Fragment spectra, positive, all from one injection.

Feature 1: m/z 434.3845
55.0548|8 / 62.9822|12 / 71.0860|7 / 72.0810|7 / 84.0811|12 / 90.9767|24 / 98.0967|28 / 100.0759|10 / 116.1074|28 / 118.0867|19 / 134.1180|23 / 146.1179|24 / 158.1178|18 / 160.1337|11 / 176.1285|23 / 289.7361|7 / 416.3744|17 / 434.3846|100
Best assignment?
Tentative composition C24H52NO5+. Estimated probability 0.53. Observed at 293 s.
Peaks:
  434.3846: C24H52NO5+ (precursor)
  416.3744: C24H50NO4+ loss of H2O
  176.1285: C8H18NO3+
  160.1337: C8H18NO2+
  158.1178: C8H16NO2+
  146.1179: C7H16NO2+
  134.1180: C6H16NO2+
  118.0867: C5H12NO2+
  116.1074: C6H14NO+
  100.0759: C5H10NO+
  98.0967: C6H12N+
  84.0811: C5H10N+
  72.0810: C4H10N+
  71.0860: C5H11+
  55.0548: C4H7+

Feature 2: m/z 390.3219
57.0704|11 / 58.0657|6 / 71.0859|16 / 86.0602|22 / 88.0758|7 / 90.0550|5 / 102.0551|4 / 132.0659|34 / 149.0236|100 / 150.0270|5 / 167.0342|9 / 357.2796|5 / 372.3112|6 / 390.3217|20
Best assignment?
Tentative composition C21H44NO5+. Observed at 294 s.

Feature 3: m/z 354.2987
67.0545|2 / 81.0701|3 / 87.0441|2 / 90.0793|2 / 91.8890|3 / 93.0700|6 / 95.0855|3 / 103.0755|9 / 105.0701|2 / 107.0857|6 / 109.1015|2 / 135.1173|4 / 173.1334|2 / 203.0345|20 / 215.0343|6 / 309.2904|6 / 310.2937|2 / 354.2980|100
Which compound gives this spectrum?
Small ions: 135.1173 C10H15+, 109.1015 C8H13+, 107.0857 C8H11+, 105.0701 C8H9+, 103.0755 C5H11O2+, 95.0855 C7H11+, 93.0700 C7H9+, 87.0441 C4H7O2+, 81.0701 C6H9+, 67.0545 C5H7+. Observed at 294 s.

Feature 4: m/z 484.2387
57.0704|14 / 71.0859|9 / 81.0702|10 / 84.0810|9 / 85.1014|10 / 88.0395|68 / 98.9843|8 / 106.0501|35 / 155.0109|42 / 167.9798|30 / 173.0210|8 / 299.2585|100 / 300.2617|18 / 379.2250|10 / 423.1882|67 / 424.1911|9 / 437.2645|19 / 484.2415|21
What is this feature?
Small ions: 106.0501 C3H8NO3+, 88.0395 C3H6NO2+, 85.1014 C6H13+, 84.0810 C5H10N+, 81.0702 C6H9+, 71.0859 C5H11+, 57.0704 C4H9+. Observed at 301 s.

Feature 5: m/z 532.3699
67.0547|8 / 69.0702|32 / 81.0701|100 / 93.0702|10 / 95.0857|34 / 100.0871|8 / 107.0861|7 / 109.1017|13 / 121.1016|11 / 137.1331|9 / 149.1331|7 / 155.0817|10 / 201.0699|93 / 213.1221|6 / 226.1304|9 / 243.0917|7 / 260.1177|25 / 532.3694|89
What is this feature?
C29H50N5O2S+; most likely C29H49N5O2S as [M+H]+. No structure assigned. Estimated probability 0.79. Observed at 302 s.
Ranked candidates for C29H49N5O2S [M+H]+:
  CC(C)=CCCC(C)=CCCC(C)=CCCC(C)=CCSCC1NC(=O)C(CCCN=C(N)N)NC1=O (in silico), p=0.10
  something else, p=0.90
Peaks:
  532.3694: C29H50N5O2S+ (precursor)
  260.1177: C9H18N5O2S+
  226.1304: C9H16N5O2+
  155.0817: C7H11N2O2+
  149.1331: C11H17+
  137.1331: C10H17+
  121.1016: C9H13+
  109.1017: C8H13+
  107.0861: C8H11+
  100.0871: C4H10N3+
  95.0857: C7H11+
  93.0702: C7H9+
  81.0701: C6H9+
  69.0702: C5H9+
  67.0547: C5H7+

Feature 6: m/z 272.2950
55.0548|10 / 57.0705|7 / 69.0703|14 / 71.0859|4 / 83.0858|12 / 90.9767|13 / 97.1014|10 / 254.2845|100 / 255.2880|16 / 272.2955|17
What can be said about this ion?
Tentatively the lipid SPB 17:0;O (C17H37NO, [M+H]+). Estimated probability 0.76. Observed at 303 s.
Peaks:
  272.2955: C17H38NO+ (precursor)
  254.2845: C17H36N+ loss of H2O
  97.1014: C7H13+ loss of C10H25NO
  83.0858: C6H11+ loss of C11H27NO
  71.0859: C5H11+
  69.0703: C5H9+
  57.0705: C4H9+
  55.0548: C4H7+

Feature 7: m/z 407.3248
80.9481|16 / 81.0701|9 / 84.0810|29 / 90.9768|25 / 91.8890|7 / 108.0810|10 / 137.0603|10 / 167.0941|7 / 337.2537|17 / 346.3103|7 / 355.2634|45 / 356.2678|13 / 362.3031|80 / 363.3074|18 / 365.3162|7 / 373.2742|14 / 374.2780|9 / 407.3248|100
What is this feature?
Composition C22H44N2NaO3+; not identified further. Another ion of the same compound would help confirm this. Observed at 304 s.

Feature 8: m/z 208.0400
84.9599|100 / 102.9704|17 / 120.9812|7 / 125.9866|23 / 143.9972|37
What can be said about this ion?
Probably not a sample metabolite as such: calcium adduct ion, CaC7H10N3O2+. Estimated probability 0.80. Observed at 306 s.

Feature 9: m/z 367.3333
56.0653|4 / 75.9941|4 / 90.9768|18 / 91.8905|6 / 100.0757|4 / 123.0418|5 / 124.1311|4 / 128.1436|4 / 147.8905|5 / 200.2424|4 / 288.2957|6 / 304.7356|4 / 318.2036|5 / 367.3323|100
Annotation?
Small ions: 128.1436 C8H18N+, 100.0757 C5H10NO+. Observed at 306 s.

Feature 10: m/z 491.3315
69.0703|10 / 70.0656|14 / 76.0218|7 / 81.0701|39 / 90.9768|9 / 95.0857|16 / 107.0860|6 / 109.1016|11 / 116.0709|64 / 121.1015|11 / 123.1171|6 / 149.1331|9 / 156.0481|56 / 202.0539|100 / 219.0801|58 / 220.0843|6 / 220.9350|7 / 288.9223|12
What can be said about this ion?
Small ions: 149.1331 C11H17+, 123.1171 C9H15+, 121.1015 C9H13+, 116.0709 C5H10NO2+, 109.1016 C8H13+, 107.0860 C8H11+, 95.0857 C7H11+, 81.0701 C6H9+, 70.0656 C4H8N+, 69.0703 C5H9+. Observed at 308 s.

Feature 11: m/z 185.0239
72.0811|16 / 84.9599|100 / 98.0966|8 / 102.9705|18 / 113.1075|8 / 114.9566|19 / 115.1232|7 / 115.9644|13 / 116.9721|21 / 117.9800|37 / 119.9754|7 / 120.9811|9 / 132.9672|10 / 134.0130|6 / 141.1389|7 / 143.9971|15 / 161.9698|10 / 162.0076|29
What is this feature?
Reads as inorganic or metal-containing ion. Estimated probability 0.80. Observed at 308 s.

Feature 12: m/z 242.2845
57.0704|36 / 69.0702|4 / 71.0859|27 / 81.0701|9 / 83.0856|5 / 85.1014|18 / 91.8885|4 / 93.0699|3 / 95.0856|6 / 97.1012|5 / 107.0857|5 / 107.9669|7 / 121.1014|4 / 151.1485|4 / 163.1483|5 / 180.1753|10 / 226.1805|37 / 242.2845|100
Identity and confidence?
Composition C16H36N+; not identified further. Estimated probability 1.00. Observed at 310 s.
Peaks:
  242.2845: C16H36N+ (precursor)
  97.1012: C7H13+ loss of C9H23N
  85.1014: C6H13+ loss of C10H23N
  83.0856: C6H11+ loss of C10H25N
  71.0859: C5H11+ loss of C11H25N
  69.0702: C5H9+ loss of C11H27N
  57.0704: C4H9+ loss of C12H27N

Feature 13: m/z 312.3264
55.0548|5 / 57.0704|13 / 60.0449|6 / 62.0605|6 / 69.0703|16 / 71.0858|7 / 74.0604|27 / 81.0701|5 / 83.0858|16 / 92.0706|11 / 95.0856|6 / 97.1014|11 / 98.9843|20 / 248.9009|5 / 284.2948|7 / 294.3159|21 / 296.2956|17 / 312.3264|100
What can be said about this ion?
Tentative composition C20H42NO+. Estimated probability 0.80. Observed at 315 s.
Peaks:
  312.3264: C20H42NO+ (precursor)
  296.2956: C19H38NO+ loss of CH4
  294.3159: C20H40N+ loss of H2O
  284.2948: C18H38NO+ loss of C2H4
  97.1014: C7H13+
  95.0856: C7H11+
  83.0858: C6H11+
  81.0701: C6H9+
  74.0604: C3H8NO+
  71.0858: C5H11+
  69.0703: C5H9+
  62.0605: C2H8NO+
  60.0449: C2H6NO+
  57.0704: C4H9+
  55.0548: C4H7+

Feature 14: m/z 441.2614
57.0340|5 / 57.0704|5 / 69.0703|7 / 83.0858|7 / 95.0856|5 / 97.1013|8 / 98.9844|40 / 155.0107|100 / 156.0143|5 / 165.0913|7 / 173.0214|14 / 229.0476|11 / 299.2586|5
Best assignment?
Tentatively the lipid LPG O-14:1 (C20H41O8P, [M+H]+). Estimated probability 0.63. Observed at 315 s.
Peaks:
  299.2586: C18H35O3+ loss of C2H7O5P
  229.0476: C6H14O7P+
  173.0214: C3H10O6P+
  165.0913: C10H13O2+
  155.0107: C3H8O5P+
  98.9844: H4O4P+
  97.1013: C7H13+
  95.0856: C7H11+
  83.0858: C6H11+
  69.0703: C5H9+
  57.0704: C4H9+
  57.0340: C3H5O+

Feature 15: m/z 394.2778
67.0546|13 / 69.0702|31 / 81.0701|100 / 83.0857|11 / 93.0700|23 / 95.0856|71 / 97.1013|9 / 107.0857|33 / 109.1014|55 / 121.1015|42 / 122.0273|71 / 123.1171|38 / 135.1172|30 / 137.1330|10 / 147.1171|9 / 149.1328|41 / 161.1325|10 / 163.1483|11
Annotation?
Tentatively S-geranylgeranyl-cysteine, CC(C)=CCCC(C)=CCCC(C)=CCCC(C)=CCSCC(N)C(=O)O (C23H39NO2S, [M+H]+). Estimated probability 0.59. Observed at 315 s.
Ranked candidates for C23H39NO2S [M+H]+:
  S-geranylgeranyl-cysteine, CC(C)=CCCC(C)=CCCC(C)=CCCC(C)=CCSCC(N)C(=O)O, p=0.59
  CC(C)=CCCC(C)=CCC(C=C(C)CCC=C(C)C)SCC(N)C(=O)O, p=0.06
  CC(C)=CCCC(C)=CCCC(C)=CCCC(C)=CCNC(CS)C(=O)O, p=0.05
  CC(C)=CCCC(C)=CCCC(C)=CCCC(C)=CCOC(=O)C(N)CS, p=0.03
  something else, p=0.27
Peaks:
  163.1483: C12H19+
  161.1325: C12H17+
  149.1328: C11H17+
  147.1171: C11H15+
  137.1330: C10H17+
  135.1172: C10H15+
  123.1171: C9H15+
  122.0273: C3H8NO2S+
  121.1015: C9H13+
  109.1014: C8H13+
  107.0857: C8H11+
  97.1013: C7H13+
  95.0856: C7H11+
  93.0700: C7H9+
  83.0857: C6H11+
  81.0701: C6H9+
  69.0702: C5H9+
  67.0546: C5H7+

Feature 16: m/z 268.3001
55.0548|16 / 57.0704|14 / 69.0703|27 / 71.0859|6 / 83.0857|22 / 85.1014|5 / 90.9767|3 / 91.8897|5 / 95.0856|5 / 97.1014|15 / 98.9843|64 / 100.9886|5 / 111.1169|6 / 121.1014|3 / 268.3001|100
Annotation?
Composition C18H38N+; not identified further. Estimated probability 0.99. Observed at 317 s.
Peaks:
  268.3001: C18H38N+ (precursor)
  111.1169: C8H15+ loss of C10H23N
  97.1014: C7H13+ loss of C11H25N
  95.0856: C7H11+ loss of C11H27N
  85.1014: C6H13+ loss of C12H25N
  83.0857: C6H11+ loss of C12H27N
  71.0859: C5H11+ loss of C13H27N
  69.0703: C5H9+ loss of C13H29N
  57.0704: C4H9+
  55.0548: C4H7+

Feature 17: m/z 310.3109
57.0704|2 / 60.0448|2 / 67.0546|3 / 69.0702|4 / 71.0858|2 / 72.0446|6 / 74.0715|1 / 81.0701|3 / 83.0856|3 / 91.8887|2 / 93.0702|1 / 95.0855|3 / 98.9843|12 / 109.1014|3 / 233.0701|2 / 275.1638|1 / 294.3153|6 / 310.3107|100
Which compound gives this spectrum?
Tentative composition C20H40NO+. Another ion of the same compound would help confirm this. Estimated probability 0.77. Observed at 321 s.
Peaks:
  310.3107: C20H40NO+ (precursor)
  109.1014: C8H13+
  95.0855: C7H11+
  93.0702: C7H9+
  83.0856: C6H11+
  81.0701: C6H9+
  72.0446: C3H6NO+
  71.0858: C5H11+
  69.0702: C5H9+
  67.0546: C5H7+
  60.0448: C2H6NO+
  57.0704: C4H9+

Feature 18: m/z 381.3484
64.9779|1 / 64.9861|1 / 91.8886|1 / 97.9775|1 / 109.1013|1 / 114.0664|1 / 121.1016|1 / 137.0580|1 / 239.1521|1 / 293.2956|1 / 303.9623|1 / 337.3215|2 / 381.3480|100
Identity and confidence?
Tentative composition C23H45N2O2+. Another ion of the same compound would help confirm this. Observed at 321 s.

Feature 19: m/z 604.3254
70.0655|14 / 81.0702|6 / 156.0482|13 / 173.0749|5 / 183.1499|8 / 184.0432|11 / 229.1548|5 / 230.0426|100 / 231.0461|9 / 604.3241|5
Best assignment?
Small ions: 81.0702 C6H9+, 70.0655 C4H8N+. Observed at 321 s.

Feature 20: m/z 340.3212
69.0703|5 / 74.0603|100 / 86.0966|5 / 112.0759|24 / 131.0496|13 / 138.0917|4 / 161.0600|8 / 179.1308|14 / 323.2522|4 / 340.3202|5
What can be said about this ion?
C21H42NO2+; most likely C21H41NO2 as [M+H]+. No structure assigned. Estimated probability 0.70. Observed at 324 s.
Peaks:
  340.3202: C21H42NO2+ (precursor)
  138.0917: C8H12NO+
  112.0759: C6H10NO+
  86.0966: C5H12N+
  74.0603: C3H8NO+
  69.0703: C5H9+

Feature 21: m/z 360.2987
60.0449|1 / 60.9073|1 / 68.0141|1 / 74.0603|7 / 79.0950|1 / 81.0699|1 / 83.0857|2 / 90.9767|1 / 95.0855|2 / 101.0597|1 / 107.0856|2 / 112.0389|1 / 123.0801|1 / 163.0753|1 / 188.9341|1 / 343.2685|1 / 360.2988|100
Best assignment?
Candidate ion formulas, none certain: C20H39N3NaO+ 0.12. Small ions: 107.0856 C8H11+, 101.0597 C5H9O2+, 95.0855 C7H11+, 83.0857 C6H11+, 81.0699 C6H9+, 74.0603 C3H8NO+, 60.0449 C2H6NO+. Observed at 330 s.

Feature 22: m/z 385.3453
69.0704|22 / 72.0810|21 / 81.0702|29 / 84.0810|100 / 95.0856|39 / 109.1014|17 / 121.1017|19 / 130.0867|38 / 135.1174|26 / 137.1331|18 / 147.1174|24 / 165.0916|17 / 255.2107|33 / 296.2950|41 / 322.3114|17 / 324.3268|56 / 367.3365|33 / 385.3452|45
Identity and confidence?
Small ions: 165.0916 C10H13O2+, 147.1174 C11H15+, 137.1331 C10H17+, 135.1174 C10H15+, 130.0867 C6H12NO2+, 121.1017 C9H13+, 109.1014 C8H13+, 95.0856 C7H11+, 84.0810 C5H10N+, 81.0702 C6H9+, 72.0810 C4H10N+, 69.0704 C5H9+. Possible markers: 84.0810 (lysine or pipecolate immonium). Observed at 334 s.

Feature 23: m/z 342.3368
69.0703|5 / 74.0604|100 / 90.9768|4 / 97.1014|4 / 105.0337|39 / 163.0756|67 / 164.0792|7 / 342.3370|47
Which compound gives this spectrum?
C21H44NO2+; most likely C21H43NO2 as [M+H]+. No structure assigned. Observed at 335 s.

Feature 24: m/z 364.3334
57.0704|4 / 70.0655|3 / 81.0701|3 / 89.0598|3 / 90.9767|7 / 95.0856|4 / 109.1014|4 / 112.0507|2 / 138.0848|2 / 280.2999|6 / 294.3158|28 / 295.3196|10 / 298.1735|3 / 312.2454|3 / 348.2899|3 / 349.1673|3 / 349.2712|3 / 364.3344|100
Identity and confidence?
Small ions: 112.0507 C4H6N3O+, 109.1014 C8H13+, 95.0856 C7H11+, 89.0598 C4H9O2+, 81.0701 C6H9+, 70.0655 C4H8N+, 57.0704 C4H9+. Observed at 337 s.

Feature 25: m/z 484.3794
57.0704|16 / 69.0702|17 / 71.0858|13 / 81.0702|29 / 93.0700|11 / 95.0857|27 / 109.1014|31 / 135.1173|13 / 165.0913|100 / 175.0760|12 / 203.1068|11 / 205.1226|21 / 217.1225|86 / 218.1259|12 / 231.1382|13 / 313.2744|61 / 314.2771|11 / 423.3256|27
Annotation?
Tentative composition C31H50NO3+. Estimated probability 0.67. Observed at 338 s.
Peaks:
  423.3256: C29H43O2+ loss of C2H7NO
  313.2744: C19H37O3+ loss of C12H13N
  231.1382: C15H19O2+
  217.1225: C14H17O2+
  205.1226: C13H17O2+
  203.1068: C13H15O2+
  175.0760: C11H11O2+
  165.0913: C10H13O2+
  135.1173: C10H15+
  109.1014: C8H13+
  95.0857: C7H11+
  93.0700: C7H9+
  81.0702: C6H9+
  71.0858: C5H11+
  69.0702: C5H9+
  57.0704: C4H9+

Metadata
Organism: Homo sapiens
MS platform: Q Exactive
Preparation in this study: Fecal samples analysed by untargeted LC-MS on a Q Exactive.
Material: feces
Clinical group: inflammatory bowel disease
Project: IBD Stool Samples Metabolomics
MassIVE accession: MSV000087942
